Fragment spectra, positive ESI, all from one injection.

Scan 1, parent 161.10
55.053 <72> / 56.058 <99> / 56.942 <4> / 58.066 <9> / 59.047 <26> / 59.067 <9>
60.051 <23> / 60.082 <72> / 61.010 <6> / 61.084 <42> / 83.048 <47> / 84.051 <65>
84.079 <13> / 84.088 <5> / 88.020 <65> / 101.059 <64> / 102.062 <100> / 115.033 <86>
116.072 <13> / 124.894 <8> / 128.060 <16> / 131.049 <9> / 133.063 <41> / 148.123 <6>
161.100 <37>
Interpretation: Reads as inorganic or metal-containing ion. A better scan would help confirm this. RT 1.4 min.

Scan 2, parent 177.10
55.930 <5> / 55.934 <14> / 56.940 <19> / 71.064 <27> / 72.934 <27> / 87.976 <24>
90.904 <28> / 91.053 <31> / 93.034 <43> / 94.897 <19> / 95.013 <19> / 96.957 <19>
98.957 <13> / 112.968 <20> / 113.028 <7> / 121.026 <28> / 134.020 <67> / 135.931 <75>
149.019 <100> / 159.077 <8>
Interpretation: Reads as inorganic or metal-containing ion. A better scan would help confirm this. RT 1.4 min.

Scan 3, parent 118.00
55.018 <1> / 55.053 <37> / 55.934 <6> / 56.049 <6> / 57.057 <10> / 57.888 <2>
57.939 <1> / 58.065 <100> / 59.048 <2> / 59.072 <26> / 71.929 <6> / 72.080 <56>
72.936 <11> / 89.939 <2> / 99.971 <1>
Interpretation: Reads as inorganic or metal-containing ion. A better scan would help confirm this. RT 1.4 min.

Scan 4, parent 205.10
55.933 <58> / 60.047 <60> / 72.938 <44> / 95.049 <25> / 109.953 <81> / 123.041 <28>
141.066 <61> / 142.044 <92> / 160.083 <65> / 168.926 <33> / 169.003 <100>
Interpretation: Reads as inorganic or metal-containing ion. A better scan would help confirm this. RT 1.4 min.

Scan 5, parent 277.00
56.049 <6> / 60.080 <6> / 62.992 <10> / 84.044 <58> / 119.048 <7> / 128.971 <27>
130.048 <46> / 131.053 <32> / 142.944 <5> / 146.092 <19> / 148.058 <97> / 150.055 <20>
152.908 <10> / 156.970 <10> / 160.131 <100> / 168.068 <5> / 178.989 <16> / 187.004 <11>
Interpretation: Reads as inorganic or metal-containing ion. A better scan would help confirm this. RT 1.4 min.

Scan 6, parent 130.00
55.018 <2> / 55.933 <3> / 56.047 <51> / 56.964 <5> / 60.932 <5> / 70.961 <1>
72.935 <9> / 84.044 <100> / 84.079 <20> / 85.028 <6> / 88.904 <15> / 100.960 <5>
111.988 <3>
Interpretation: Reads as inorganic or metal-containing ion. A better scan would help confirm this. RT 1.4 min.

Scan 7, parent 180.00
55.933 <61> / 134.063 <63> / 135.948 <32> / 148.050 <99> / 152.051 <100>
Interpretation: Reads as inorganic or metal-containing ion. A better scan would help confirm this. RT 1.4 min.

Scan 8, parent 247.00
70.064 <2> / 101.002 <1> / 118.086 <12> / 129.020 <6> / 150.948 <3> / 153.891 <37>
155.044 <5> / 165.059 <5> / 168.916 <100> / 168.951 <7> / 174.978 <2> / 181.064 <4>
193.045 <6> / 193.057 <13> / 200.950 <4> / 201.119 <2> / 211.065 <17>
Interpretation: Reads as inorganic or metal-containing ion. RT 1.4 min.

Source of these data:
Organism or sample type: Mus musculus
Mass spectrometer: ABI Sciex 5600 TripleTOF
Genotype: Ahr knockout (Ahr-/-)
Treatment: none (chow diet)
Material: serum
Run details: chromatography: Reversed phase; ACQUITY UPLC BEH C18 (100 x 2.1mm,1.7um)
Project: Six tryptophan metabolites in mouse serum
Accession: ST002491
